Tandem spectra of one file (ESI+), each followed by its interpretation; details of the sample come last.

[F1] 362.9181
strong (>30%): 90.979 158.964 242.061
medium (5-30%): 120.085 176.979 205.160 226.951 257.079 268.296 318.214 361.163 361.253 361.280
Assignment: Reads as inorganic or metal-containing ion. A better scan would help confirm this. Confidence 0.72. RT = 586 s

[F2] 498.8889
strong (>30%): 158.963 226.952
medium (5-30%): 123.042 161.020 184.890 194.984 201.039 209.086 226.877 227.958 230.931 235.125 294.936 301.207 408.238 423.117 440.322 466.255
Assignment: Reads as inorganic or metal-containing ion. A better scan would help confirm this. Confidence 0.74. RT = 579 s

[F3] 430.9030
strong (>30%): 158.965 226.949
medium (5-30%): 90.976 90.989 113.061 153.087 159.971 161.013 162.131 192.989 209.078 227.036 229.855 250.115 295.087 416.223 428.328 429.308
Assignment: Reads as inorganic or metal-containing ion. A better scan would help confirm this. Confidence 0.63. RT = 615 s

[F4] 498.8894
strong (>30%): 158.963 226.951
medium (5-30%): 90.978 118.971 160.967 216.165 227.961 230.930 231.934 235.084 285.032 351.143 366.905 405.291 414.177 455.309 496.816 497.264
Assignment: Reads as inorganic or metal-containing ion. A better scan would help confirm this. Confidence 0.71. RT = 614 s

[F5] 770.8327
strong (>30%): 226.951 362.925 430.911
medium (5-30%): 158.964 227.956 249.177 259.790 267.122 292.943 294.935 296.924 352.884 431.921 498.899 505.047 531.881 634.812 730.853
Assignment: Probably not a sample metabolite as such: salt cluster ion, C8H13O23S2Na10+. Confidence 0.84. RT = 661 s

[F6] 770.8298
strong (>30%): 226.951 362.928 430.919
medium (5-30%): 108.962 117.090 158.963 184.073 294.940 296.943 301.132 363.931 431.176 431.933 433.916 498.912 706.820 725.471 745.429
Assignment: Probably not a sample metabolite as such: salt cluster ion, C8H13O23S2Na10+. A better scan would help confirm this. Confidence 0.80. RT = 594 s

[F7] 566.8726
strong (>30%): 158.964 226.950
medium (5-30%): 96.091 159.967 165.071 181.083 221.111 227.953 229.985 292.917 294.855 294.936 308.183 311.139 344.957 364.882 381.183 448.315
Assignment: Reads as inorganic or metal-containing ion. A better scan would help confirm this. Confidence 0.77. RT = 561 s

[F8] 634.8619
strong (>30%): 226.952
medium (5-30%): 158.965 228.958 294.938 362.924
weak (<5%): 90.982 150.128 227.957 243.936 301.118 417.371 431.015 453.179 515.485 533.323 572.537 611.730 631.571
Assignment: Reads as inorganic or metal-containing ion. Confidence 0.80. RT = 665 s

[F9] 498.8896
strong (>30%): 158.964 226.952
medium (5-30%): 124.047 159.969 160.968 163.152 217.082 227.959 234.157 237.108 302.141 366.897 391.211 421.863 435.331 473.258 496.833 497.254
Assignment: Reads as inorganic or metal-containing ion. A better scan would help confirm this. Confidence 0.75. RT = 581 s

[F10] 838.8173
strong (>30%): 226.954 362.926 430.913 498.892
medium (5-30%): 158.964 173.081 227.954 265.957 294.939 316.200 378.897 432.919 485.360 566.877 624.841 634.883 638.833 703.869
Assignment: Probably not a sample metabolite as such: salt cluster ion, C9H11N2O25Na11K+. A better scan would help confirm this. Confidence 0.69. RT = 628 s

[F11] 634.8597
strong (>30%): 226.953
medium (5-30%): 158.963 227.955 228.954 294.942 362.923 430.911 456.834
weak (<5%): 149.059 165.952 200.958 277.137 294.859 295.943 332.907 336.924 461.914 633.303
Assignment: Reads as inorganic or metal-containing ion. Confidence 0.80. RT = 598 s

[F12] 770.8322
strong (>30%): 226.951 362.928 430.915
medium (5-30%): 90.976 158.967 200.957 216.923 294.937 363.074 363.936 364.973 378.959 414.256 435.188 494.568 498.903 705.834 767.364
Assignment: Probably not a sample metabolite as such: salt cluster ion, C8H13O23S2Na10+. Confidence 0.84. RT = 664 s

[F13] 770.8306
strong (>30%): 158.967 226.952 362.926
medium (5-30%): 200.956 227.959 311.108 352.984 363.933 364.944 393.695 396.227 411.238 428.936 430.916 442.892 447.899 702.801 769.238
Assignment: Probably not a sample metabolite as such: salt cluster ion, C8H13O23S2Na10+. A better scan would help confirm this. Confidence 0.76. RT = 587 s

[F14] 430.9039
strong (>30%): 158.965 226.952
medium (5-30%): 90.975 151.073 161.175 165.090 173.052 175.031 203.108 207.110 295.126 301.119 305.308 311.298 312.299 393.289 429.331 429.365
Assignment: Reads as inorganic or metal-containing ion. A better scan would help confirm this. Confidence 0.73. RT = 613 s

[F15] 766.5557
strong (>30%): 184.072 [C5H15NO4P+]
medium (5-30%): 124.998 147.114 185.078 186.074 226.950 268.962 353.252 [C17H37O7+] 354.885 362.930 365.263 372.168 407.858 438.484 583.507 [C39H67O3+ loss of CH14NO7P] 636.854
weak (<5%): 294.927 353.896
Assignment: A weak lead: PC 32:0;O2, C40H80NO10P, [M+H]+. Confidence 0.63. RT = 551 s

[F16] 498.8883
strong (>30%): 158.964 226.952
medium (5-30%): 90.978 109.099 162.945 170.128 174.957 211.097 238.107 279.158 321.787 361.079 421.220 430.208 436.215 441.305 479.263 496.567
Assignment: Reads as inorganic or metal-containing ion. A better scan would help confirm this. Confidence 0.74. RT = 580 s

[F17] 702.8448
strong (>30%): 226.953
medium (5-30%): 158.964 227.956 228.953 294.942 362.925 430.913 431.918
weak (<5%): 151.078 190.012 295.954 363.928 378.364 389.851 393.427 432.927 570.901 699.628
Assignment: Probably not a sample metabolite as such: salt cluster ion, C7H9N2O21Na9K+. Confidence 0.57. RT = 646 s

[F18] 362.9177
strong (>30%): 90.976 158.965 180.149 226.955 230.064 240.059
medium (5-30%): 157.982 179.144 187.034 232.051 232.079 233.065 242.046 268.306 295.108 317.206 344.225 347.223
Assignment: Reads as inorganic or metal-containing ion. A better scan would help confirm this. Confidence 0.67. RT = 654 s

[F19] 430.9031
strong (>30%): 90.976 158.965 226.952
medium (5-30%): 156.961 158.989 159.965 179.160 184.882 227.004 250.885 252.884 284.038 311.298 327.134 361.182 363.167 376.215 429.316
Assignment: Reads as inorganic or metal-containing ion. Confidence 0.80. RT = 646 s

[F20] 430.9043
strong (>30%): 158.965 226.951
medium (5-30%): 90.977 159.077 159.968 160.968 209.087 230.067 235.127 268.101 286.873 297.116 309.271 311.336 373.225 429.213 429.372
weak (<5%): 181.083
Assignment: Reads as inorganic or metal-containing ion. Confidence 0.80. RT = 676 s

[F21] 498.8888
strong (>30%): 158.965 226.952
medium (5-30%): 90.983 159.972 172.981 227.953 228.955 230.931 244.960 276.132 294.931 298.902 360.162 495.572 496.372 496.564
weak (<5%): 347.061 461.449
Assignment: Reads as inorganic or metal-containing ion. Confidence 0.80. RT = 644 s

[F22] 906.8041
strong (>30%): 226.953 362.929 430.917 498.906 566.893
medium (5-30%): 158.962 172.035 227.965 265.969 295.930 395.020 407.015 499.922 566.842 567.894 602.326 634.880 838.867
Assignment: Probably not a sample metabolite as such: salt cluster ion, C10H15O27S2Na12+. A better scan would help confirm this. Confidence 0.69. RT = 671 s

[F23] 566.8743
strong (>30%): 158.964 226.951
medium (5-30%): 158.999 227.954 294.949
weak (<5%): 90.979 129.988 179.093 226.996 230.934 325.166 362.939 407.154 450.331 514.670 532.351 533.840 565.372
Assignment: Reads as inorganic or metal-containing ion. Confidence 0.80. RT = 658 s

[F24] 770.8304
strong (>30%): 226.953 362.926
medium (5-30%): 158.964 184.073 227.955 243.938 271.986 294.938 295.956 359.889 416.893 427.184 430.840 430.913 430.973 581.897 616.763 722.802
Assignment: Probably not a sample metabolite as such: salt cluster ion, C8H13O23S2Na10+. A better scan would help confirm this. Confidence 0.80. RT = 597 s

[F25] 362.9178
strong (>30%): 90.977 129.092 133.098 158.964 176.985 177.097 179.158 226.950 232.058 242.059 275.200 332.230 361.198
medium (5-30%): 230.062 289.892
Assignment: Reads as inorganic or metal-containing ion. A better scan would help confirm this. Confidence 0.69. RT = 653 s

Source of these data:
Species: Acropora yongei
MS platform: maXis
Extract: 70% methanol
Method: C18 UPLC, positive ESI, maXis Q-TOF
Material: coral tissue extract
Dataset: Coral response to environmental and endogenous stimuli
